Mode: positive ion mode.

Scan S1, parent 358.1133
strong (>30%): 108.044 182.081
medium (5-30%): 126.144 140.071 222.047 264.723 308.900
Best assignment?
[M+H]+ of C15H19NO9; a weak lead is COc1cc(NC(C)=O)ccc1OC1OC(C(=O)O)C(O)C(O)C1O or something close to it. Class: Organooxygen compounds. (p = 0.67). Retention 33 s.
Peak formulas, by exact mass: m/z 108.044 C6H6NO+; m/z 140.071 C7H10NO2+; m/z 182.081 C9H12NO3+ (C6H8O6 lost)
Candidates for C15H19NO9 [M+H]+, with the chance of each: COc1cc(NC(C)=O)ccc1OC1OC(C(=O)O)C(O)C(O)C1O (0.67); COc1ccc(NC(C)=O)cc1OC1OC(C(=O)O)C(O)C(O)C1O (in silico) (0.03); other (0.30)

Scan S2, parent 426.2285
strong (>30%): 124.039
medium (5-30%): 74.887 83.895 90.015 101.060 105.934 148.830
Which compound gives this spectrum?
Tentative composition C25H32NO5+. (p = 0.50). Retention 236 s.
Peak formulas, by exact mass: m/z 101.060 C5H9O2+; m/z 124.039 C6H6NO2+

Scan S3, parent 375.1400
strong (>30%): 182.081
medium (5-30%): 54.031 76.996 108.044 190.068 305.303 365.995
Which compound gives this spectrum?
Tentative composition C15H23N2O9+. (p = 0.50). Retention 32 s.
Peak formulas, by exact mass: m/z 108.044 C6H6NO+; m/z 182.081 C9H12NO3+ (C6H11NO6 lost)

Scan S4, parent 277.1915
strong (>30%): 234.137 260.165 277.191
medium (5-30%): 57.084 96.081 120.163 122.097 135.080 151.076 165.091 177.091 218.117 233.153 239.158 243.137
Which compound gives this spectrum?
Tentatively 5-amino-2-(3,4-dimethoxyphenyl)-2-propan-2-ylpentanenitrile, COc1ccc(C(C#N)(CCCN)C(C)C)cc1OC (C16H24N2O2, [M+H]+). Class: Benzene and substituted derivatives. (p = 0.53). Retention 180 s.
Peak formulas, by exact mass: m/z 96.081 C6H10N+ (C10H15NO2 lost); m/z 122.097 C8H12N+ (C8H13NO2 lost); m/z 135.080 C9H11O+ (C7H14N2O lost); m/z 151.076 C9H11O2+ (C7H14N2 lost); m/z 165.091 C10H13O2+ (C6H12N2 lost); m/z 177.091 C11H13O2+ (C5H12N2 lost); m/z 218.117 C13H16NO2+ (C3H9N lost); m/z 234.137 C13H18N2O2+•; m/z 260.165 C16H22NO2+ (NH3 lost); m/z 277.191 precursor
Candidates for C16H24N2O2 [M+H]+, with the chance of each: 5-amino-2-(3,4-dimethoxyphenyl)-2-propan-2-ylpentanenitrile, COc1ccc(C(C#N)(CCCN)C(C)C)cc1OC (0.53); other (0.47)

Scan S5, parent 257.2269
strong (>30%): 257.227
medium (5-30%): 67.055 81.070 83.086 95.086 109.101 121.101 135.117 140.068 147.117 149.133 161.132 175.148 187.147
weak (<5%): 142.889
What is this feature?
The ion is C19H29+. This scan alone may not settle the call. (p = 0.94). Retention 226 s.
Peak formulas, by exact mass: m/z 67.055 C5H7+ (C14H22 lost); m/z 81.070 C6H9+ (C13H20 lost); m/z 83.086 C6H11+ (C13H18 lost); m/z 95.086 C7H11+ (C12H18 lost); m/z 109.101 C8H13+ (C11H16 lost); m/z 121.101 C9H13+ (C10H16 lost); m/z 135.117 C10H15+ (C9H14 lost); m/z 147.117 C11H15+ (C8H14 lost); m/z 149.133 C11H17+ (C8H12 lost); m/z 161.132 C12H17+ (C7H12 lost); m/z 175.148 C13H19+ (C6H10 lost); m/z 257.227 precursor
Candidates, with the chance of each: Androstane-3,17-diol, CC12CCC3C(CCC4CC(O)CCC43C)C1CCC2O as [M+H-2H2O]+ (0.14); CC12CCCC1C1CC=C3CC(O)CCC3(C)C1CC2 as [M+H-H2O]+ (0.07); CC12CCCC=C1CCC1C2CCC2(C)C(O)CCC12 as [M+H-H2O]+ (0.07); other (0.72)

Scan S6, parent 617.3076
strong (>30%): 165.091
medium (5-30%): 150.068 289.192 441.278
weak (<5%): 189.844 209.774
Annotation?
Ion C32H45N2O10+, likely [M+H]+ of C32H44N2O10; structure open. Class: Benzene and substituted derivatives. (p = 0.79). Retention 180 s.
Peak formulas, by exact mass: m/z 150.068 C9H10O2+•; m/z 165.091 C10H13O2+; m/z 289.192 C17H25N2O2+; m/z 441.278 C31H37O2+ (CH8N2O8 lost)
Candidates for C32H44N2O10 [M+H]+, with the chance of each: COc1ccc(CCN(CCCC(C#N)(c2ccc(OC)c(OC)c2)C(C)C)C2OC(C(=O)O)C(O)C(O)C2O)cc1OC (0.46); COc1ccc(CCN(C)CCCC(C#N)(c2ccc(OC3OC(C(=O)O)C(O)C(O)C3O)c(OC)c2)C(C)C)cc1OC (in silico) (0.05); other (0.49)

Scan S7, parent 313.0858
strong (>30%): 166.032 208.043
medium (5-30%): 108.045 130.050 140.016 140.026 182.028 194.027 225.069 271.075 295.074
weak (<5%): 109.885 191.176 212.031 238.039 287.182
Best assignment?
[M+H]+ of C13H16N2O5S, probably Acetaminophen mercapturate, CC(=O)Nc1ccc(O)c(SCC(NC(C)=O)C(=O)O)c1. Class: Carboxylic acids and derivatives. (p = 0.74). Retention 66 s.
Peak formulas, by exact mass: m/z 108.045 C6H6NO+; m/z 130.050 C5H8NO3+ (C8H9NO2S lost); m/z 140.016 C6H6NOS+ (C7H11NO4 lost); m/z 166.032 C8H8NOS+ (C5H9NO4 lost); m/z 182.028 C8H8NO2S+ (C5H9NO3 lost); m/z 194.027 C9H8NO2S+ (C4H9NO3 lost); m/z 208.043 C10H10NO2S+ (C3H7NO3 lost); m/z 225.069 C10H13N2O2S+ (C3H4O3 lost); m/z 271.075 C11H15N2O4S+ (C2H2O lost); m/z 295.074 C13H15N2O4S+ (H2O lost)
Candidates for C13H16N2O5S [M+H]+, with the chance of each: Acetaminophen mercapturate, CC(=O)Nc1ccc(O)c(SCC(NC(C)=O)C(=O)O)c1 (0.74); other (0.26)

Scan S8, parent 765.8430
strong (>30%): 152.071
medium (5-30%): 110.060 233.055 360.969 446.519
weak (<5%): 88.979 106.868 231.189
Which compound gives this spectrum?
Low-mass fragments fit 152.071 C8H10NO2+, 110.060 C6H8NO+. Formula: undetermined. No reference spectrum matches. Retention 28 s.

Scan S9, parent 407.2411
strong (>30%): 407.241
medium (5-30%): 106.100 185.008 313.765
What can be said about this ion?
The ion is C21H36NaO6+. This ion alone may not settle the call. Retention 372 s.

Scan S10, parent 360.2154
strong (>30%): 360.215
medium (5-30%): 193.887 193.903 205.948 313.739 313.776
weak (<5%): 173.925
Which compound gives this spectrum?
The ion is C19H31NNaO4+. This ion alone may not settle the call. Retention 334 s.

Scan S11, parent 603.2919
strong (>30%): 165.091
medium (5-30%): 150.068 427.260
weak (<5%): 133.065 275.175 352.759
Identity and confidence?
Mass differences fit C6H8O6 to 427.260. Candidate ion formulas, none certain: C31H43N2O10+, score 0.19. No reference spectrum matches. Retention 179 s.

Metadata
Species: Homo sapiens
Instrument: Q Exactive
Clinical group: osteoarthritis
Material: plasma
Data set: 05122022 Osteoarthritis plasma
Repository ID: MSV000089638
